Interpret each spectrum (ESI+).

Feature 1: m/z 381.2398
57.0893:26 58.0562:24 69.0702:49[C5H9+] 71.0858:27[C5H11+] 79.0546:33[C6H7+] 81.0699:52[C6H9+] 83.0855:39[C6H11+] 93.0698:33[C7H9+] 95.0856:137[C7H11+] 96.8958:31 107.0857:39[C8H11+] 109.1010:44[C8H13+] 119.0856:48[C9H11+] 121.1016:41[C9H13+] 139.1116:41[C9H15O+] 145.1009:54[C11H13+] 147.1165:159[C11H15+] 159.1170:140[C12H15+] 161.1329:64[C12H17+] 171.1154:38 173.1324:37[C13H17+] 189.1638:56[C14H21+] 381.2398:999[precursor]
Best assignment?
Best ion formula, uncertain: C23H34NaO3+. RT 7.4 min.

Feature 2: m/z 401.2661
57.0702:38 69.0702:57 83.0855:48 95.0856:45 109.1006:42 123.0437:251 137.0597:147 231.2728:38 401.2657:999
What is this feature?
Tentative formulas, best first: C23H38NaO4+ (91% of fragment height). Low-mass fragments fit 123.0437 C7H7O2+, 109.1006 C8H13+, 95.0856 C7H11+, 83.0855 C6H11+, 69.0702 C5H9+, 57.0702 C4H9+. RT 7.4 min.

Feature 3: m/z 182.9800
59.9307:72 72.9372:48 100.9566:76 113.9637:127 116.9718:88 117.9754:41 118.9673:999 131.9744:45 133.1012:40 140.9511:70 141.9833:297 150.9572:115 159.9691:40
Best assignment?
Reads as inorganic or metal-containing ion. RT 7.3 min.

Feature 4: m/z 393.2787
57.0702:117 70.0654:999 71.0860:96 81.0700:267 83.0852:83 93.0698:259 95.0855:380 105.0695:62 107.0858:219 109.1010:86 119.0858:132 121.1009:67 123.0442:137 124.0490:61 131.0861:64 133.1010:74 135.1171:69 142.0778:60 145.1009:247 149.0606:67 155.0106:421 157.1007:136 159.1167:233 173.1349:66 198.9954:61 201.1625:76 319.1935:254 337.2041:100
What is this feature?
Low-mass fragments fit 159.1167 C12H15+, 157.1007 C12H13+, 145.1009 C11H13+, 135.1171 C10H15+, 133.1010 C10H13+, 131.0861 C10H11+, 123.0442 C7H7O2+, 121.1009 C9H13+, 119.0858 C9H11+, 109.1010 C8H13+, 107.0858 C8H11+, 105.0695 C8H9+, 95.0855 C7H11+, 93.0698 C7H9+, 83.0852 C6H11+, 81.0700 C6H9+, 71.0860 C5H11+, 70.0654 C4H8N+, 57.0702 C4H9+. Possible markers: 70.0654 (proline immonium). RT 7.4 min.

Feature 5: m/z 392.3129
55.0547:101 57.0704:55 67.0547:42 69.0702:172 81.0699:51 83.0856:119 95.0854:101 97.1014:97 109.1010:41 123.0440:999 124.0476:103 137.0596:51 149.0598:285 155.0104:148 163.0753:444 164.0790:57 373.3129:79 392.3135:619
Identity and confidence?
Low-mass fragments fit 123.0440 C7H7O2+, 97.1014 C7H13+, 95.0854 C7H11+, 83.0856 C6H11+, 81.0699 C6H9+, 69.0702 C5H9+, 57.0704 C4H9+, 55.0547 C4H7+. RT 7.4 min.

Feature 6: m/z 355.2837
55.0547:250[C4H7+] 57.0703:184[C4H9+] 67.0544:481[C5H7+] 69.0703:530[C5H9+] 79.0544:188[C6H7+] 81.0700:999[C6H9+] 83.0856:668[C6H11+] 91.0539:151[C7H7+] 93.0698:314[C7H9+] 95.0855:952[C7H11+] 97.1011:487[C7H13+] 107.0855:265[C8H11+] 109.1011:665[C8H13+] 119.0855:195[C9H11+] 121.1011:450[C9H13+] 123.1164:446[C9H15+] 133.1009:286[C10H13+] 135.1165:276[C10H15+] 137.1327:194[C10H17+] 147.1167:377[C11H15+] 149.1328:369[C11H17+] 161.1324:228[C12H17+] 163.1479:248[C12H19+] 175.1479:186[C13H19+] 245.2260:708[C18H29+] 263.2369:609[C18H31O+ loss of C3H8O3] 337.2773:364 355.2823:406[precursor]
Annotation?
Ion C21H39O4+, likely [M+H]+ of C21H38O4; structure open. RT 7.3 min.

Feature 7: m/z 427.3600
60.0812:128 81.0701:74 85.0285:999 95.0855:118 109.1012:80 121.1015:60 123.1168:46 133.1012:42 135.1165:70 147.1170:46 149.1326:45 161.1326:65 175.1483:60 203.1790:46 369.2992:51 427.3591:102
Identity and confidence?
Low-mass fragments fit 161.1326 C12H17+, 135.1165 C10H15+, 121.1015 C9H13+, 109.1012 C8H13+, 95.0855 C7H11+, 85.0285 C4H5O2+, 81.0701 C6H9+, 60.0812 C3H10N+. Possible markers: 85.0285 (the acylcarnitine marker). RT 7.3 min.

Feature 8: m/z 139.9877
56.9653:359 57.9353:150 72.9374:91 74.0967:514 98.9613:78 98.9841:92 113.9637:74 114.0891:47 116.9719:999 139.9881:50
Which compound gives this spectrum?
Reads as inorganic or metal-containing ion. RT 7.4 min.

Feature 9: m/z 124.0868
55.0548:39[C4H7+ loss of C2H3N3] 56.9654:9 57.0703:7[C4H9+ loss of C2HN3] 67.0545:66[C5H7+ loss of CH3N3] 69.0702:82[C5H9+ loss of CHN3] 79.0180:8 79.0543:27 80.0496:11[C5H6N+ loss of CH4N2] 81.0144:8 81.0700:180 82.0733:11 83.0493:11 83.0605:57[C4H7N2+ loss of C2H3N] 83.0856:25 84.0446:12 84.0557:9[C3H6N3+ loss of C3H4] 88.0234:13 95.0490:9 95.0856:9 96.0443:10 107.0604:27[C6H7N2+ loss of NH3] 124.0870:999[precursor]
What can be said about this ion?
Composition C6H10N3+; not identified further. RT 7.4 min.

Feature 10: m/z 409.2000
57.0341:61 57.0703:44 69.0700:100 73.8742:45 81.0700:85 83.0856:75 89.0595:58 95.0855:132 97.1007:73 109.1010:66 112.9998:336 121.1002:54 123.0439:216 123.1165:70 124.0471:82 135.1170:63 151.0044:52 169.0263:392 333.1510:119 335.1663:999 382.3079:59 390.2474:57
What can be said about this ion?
Low-mass fragments fit 135.1170 C10H15+, 123.1165 C9H15+, 123.0439 C7H7O2+, 109.1010 C8H13+, 97.1007 C7H13+, 95.0855 C7H11+, 89.0595 C4H9O2+, 83.0856 C6H11+, 81.0700 C6H9+, 69.0700 C5H9+, 57.0341 C3H5O+. RT 7.4 min.

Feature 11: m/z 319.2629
67.0545:399[C5H7+] 69.0702:209[C5H9+] 79.0544:461[C6H7+] 81.0700:577[C6H9+] 83.0856:176[C6H11+] 91.0541:183[C7H7+] 93.0699:715[C7H9+] 95.0855:499[C7H11+] 105.0698:243[C8H9+] 107.0855:575[C8H11+] 109.1011:267[C8H13+] 119.0855:269[C9H11+] 121.1011:999[C9H13+] 131.0858:115[C10H11+] 133.1010:259[C10H13+] 135.1168:396[C10H15+] 147.1167:145[C11H15+] 149.1324:226[C11H17+] 161.1324:177[C12H17+] 163.1480:302[C12H19+] 171.1176:129[C13H15+] 175.1481:149[C13H19+] 177.1636:270[C13H21+] 189.1637:115[C14H21+] 191.1792:166[C14H23+] 249.1849:114[C16H25O2+ loss of C5H10] 287.2369:140[C20H31O+ loss of CH4O] 319.2626:927[precursor]
Annotation?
Tentatively the lipid FA 20:3;O methyl ester (C21H36O3, [M+H-H2O]+). RT 7.4 min.

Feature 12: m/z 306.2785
55.0546:69[C4H7+] 67.0546:94[C5H7+] 69.0701:78[C5H9+] 79.0542:63[C6H7+] 81.0699:117[C6H9+] 83.0854:59[C6H11+] 93.0698:60[C7H9+] 95.0488:25[C6H7O+] 95.0855:129[C7H11+] 97.1010:26[C7H13+] 98.0598:69[C5H8NO+] 105.0695:50[C8H9+] 107.0490:25[C7H7O+] 107.0851:59[C8H11+] 109.1010:77[C8H13+] 119.0854:55[C9H11+] 121.1011:62[C9H13+] 123.0803:30[C8H11O+] 125.0957:70[C8H13O+] 133.1013:72[C10H13+] 135.1166:51[C10H15+] 137.0960:78[C9H13O+] 145.1016:53[C11H13+] 149.0961:25[C10H13O+] 151.1115:59[C10H15O+] 163.1114:30[C11H15O+] 275.1996:97 306.2782:999[precursor]
What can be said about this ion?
Best ion formula, uncertain: C20H36NO+. RT 7.3 min.

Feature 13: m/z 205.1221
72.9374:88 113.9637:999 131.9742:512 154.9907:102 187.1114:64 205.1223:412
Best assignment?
Reads as inorganic or metal-containing ion. RT 7.4 min.

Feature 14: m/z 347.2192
209.1151:48[C10H18NaO3+] 329.2086:768[C19H30NaO3+ loss of H2O] 330.2121:69 347.2194:999[precursor]
Annotation?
Ion C19H32NaO4+, likely [M+Na]+ of C19H32O4; structure open. RT 7.4 min.

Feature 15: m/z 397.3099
55.0546:35[C4H7+] 67.0545:51[C5H7+] 69.0702:48[C5H9+] 81.0701:194[C6H9+] 81.9498:37 86.0166:35 91.0542:65[C7H7+] 93.0699:222[C7H9+] 95.0854:183[C7H11+] 96.8733:36 105.0699:269[C8H9+] 107.0856:101[C8H11+] 109.1014:75[C8H13+] 121.1014:226[C9H13+] 123.0440:879[C7H7O2+] 133.1011:460[C10H13+] 135.1169:382[C10H15+] 149.1326:268[C11H17+] 149.9780:40 163.0751:73[C10H11O2+] 163.1482:53[C12H19+] 227.8863:44 367.4323:42 397.3088:999[precursor]
Identity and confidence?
Best ion formula, uncertain: C27H41O2+. RT 7.4 min.

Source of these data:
Source: Homo sapiens
MS platform: Q Exactive
Preparation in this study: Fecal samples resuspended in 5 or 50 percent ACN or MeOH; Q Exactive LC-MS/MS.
Extract: 50% acetonitrile
Material: feces
Study: Fecal characterization test dataset
Repository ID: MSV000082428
